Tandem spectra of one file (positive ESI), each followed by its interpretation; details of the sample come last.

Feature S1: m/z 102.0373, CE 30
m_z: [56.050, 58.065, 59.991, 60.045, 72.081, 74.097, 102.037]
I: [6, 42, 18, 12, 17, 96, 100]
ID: C4H8NS+; most likely C4H7NS as [M+H]+. No structure assigned. The spectrum may be mixed. Retention 1.6 min.

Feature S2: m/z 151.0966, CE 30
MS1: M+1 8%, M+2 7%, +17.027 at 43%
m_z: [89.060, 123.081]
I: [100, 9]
ion: ["C4H9O2+ (C2H6O2 lost)", null]
ID: [M+H]+ of C6H14O4, probably Triethylene glycol, OCCOCCOCCO. Likely class: Organooxygen compounds. Estimated probability 0.73. Retention 1.6 min.
Chance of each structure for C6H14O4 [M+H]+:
Triethylene glycol, OCCOCCOCCO 0.73
none of these 0.27

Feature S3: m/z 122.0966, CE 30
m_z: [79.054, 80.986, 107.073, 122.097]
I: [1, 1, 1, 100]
ion: ["C6H7+ (C2H5N lost)", null, "C7H9N+•", "C8H12N+ (precursor)"]
ID: C8H12N+; most likely C8H11N as [M+H]+. No structure assigned. Estimated probability 0.87. The spectrum may be mixed. Retention 1.6 min.
Chance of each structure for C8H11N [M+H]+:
2,5-Xylidine, Cc1ccc(C)c(N)c1 0.34
3,5-Xylidine, Cc1cc(C)cc(N)c1 0.12
2,4,6-Trimethylpyridine, Cc1cc(C)nc(C)c1 0.08
2,4-Dimethylaniline, Cc1ccc(N)c(C)c1 0.07
none of these 0.39

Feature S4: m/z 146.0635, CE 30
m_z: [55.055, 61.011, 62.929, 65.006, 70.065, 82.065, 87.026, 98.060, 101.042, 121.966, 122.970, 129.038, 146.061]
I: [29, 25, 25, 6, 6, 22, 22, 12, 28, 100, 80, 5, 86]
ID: Small ions: 98.060 C5H8NO+, 82.065 C5H8N+, 70.065 C4H8N+, 55.055 C4H7+. Formula: undetermined. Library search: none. The spectrum may be mixed. Retention 1.6 min.

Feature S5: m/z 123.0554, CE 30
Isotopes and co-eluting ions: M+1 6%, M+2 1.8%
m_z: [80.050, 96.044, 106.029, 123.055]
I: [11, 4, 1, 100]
ion: ["C5H6N+ (HNCO lost)", "C5H6NO+ (HCN lost)", "C6H4NO+ (NH3 lost)", "C6H7N2O+ (precursor)"]
ID: Likely Nicotinamide, NC(=O)c1cccnc1 or a close isomer (C6H6N2O, [M+H]+). Estimated probability 0.71. Retention 1.6 min.
Chance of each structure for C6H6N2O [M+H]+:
Nicotinamide, NC(=O)c1cccnc1 0.44
none of these 0.56

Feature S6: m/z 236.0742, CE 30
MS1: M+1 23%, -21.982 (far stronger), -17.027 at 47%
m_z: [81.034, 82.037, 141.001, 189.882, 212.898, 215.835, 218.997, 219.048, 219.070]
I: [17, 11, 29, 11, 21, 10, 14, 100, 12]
ion: ["C5H5O+", null, "C6H5O2S+ (C6H9N lost)", null, null, null, null, "C12H11O2S+ (NH3 lost)", null]
ID: Ion formula probably C12H14NO2S+. Estimated probability 0.75. Retention 1.7 min.

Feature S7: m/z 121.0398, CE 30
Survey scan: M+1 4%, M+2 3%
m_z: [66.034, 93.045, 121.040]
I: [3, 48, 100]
ion: ["C4H4N+ (C2HNO lost)", "C5H5N2+ (CO lost)", "C6H5N2O+ (precursor)"]
ID: C6H5N2O+; most likely C6H4N2O as [M+H]+. No structure assigned. Estimated probability 0.89. Retention 1.7 min.
Chance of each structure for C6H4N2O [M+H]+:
pyrrolo[1,2-b]pyrazol-4-one, O=C1C=Cn2nccc21 0.06
2-formylpyrrole-1-carbonitrile, N#Cn1cccc1C=O 0.04
none of these 0.90

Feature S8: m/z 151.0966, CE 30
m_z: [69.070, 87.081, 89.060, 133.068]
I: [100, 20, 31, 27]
ion: ["C5H9+ (CH6O4 lost)", "C5H11O+ (CH2O2 + H2O lost)", "C4H9O2+ (C2H6O2 lost)", null]
ID: [M+H]+ of C6H14O4; best candidate, uncertain: Triethylene glycol, OCCOCCOCCO. Likely class: Organooxygen compounds. Estimated probability 0.56. The spectrum may be mixed. Retention 1.7 min.
Chance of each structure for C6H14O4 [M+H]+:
Triethylene glycol, OCCOCCOCCO 0.56
1-[1-(1-hydroxyethoxy)ethoxy]ethanol, CC(O)OC(C)OC(C)O 0.04
1-[1-(2-hydroxyethoxy)ethoxy]ethanol, CC(O)OC(C)OCCO 0.03
none of these 0.37

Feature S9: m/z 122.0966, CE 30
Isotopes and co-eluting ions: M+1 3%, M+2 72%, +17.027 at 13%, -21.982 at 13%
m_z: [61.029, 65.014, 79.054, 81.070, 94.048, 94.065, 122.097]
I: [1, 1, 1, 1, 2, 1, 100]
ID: The ion is C8H12N+. Retention 1.7 min.

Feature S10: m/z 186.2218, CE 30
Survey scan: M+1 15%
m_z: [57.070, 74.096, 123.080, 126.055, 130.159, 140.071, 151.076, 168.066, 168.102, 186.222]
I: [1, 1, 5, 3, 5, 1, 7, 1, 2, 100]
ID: The ion is C12H28N+. Retention 1.7 min.

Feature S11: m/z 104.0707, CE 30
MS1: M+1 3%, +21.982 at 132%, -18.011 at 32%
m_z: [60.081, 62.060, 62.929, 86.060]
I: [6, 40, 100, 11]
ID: The ion is C4H10NO2+. Some main peaks are unassigned, so the spectrum may be mixed. Retention 1.7 min.

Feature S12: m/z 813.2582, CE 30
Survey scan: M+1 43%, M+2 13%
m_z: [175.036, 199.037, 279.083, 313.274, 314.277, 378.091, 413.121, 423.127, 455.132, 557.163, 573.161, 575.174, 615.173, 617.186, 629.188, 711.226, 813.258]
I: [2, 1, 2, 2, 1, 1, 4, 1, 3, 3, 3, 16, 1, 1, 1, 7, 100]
ion: ["C8H8NaO3+", "C10H8NaO3+", "C12H16NaO6+", "C19H37O3+", null, null, "C20H22NaO8+", "C18H24NaO10+", "C22H24NaO9+", "C26H30NaO12+", "C28H29O13+", "C26H32NaO13+", "C30H31O14+", null, "C31H33O14+", "C34H40NaO15+", "C38H46NaO18+ (precursor)"]
ID: C38H46NaO18+; most likely C38H46O18 as [M+Na]+. No structure assigned. This ion alone may not settle the call. Estimated probability 0.88. Retention 1.7 min.

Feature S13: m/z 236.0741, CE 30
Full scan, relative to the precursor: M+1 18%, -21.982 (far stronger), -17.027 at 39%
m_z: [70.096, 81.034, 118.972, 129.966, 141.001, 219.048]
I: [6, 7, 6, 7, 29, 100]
ion: [null, "C5H5O+", null, null, "C6H5O2S+ (C6H9N lost)", "C12H11O2S+ (NH3 lost)"]
ID: Ion formula probably C12H14NO2S+. Estimated probability 0.76. Retention 1.7 min.

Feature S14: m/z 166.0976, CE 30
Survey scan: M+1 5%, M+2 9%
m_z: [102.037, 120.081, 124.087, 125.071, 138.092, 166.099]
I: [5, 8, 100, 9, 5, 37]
ion: [null, null, "C6H10N3+ (C2H2O lost)", "C6H9N2O+ (C2H3N lost)", null, "C8H12N3O+ (precursor)"]
ID: C8H12N3O+; most likely C8H11N3O as [M+H]+. No structure assigned. Estimated probability 0.85. Retention 1.7 min.

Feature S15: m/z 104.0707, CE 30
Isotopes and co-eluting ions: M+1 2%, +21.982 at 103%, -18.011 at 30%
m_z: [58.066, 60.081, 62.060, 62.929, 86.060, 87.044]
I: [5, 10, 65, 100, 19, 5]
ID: The ion is C4H10NO2+. Retention 1.8 min.

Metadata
Organism: Arabidopsis thaliana
Instrument: Thermo Q Exactive HF hybrid Orbitrap
Material: plant tissue
Method: HILIC amide, positive mode
Title: Arabidopsis Nit1 knockout metabolomics
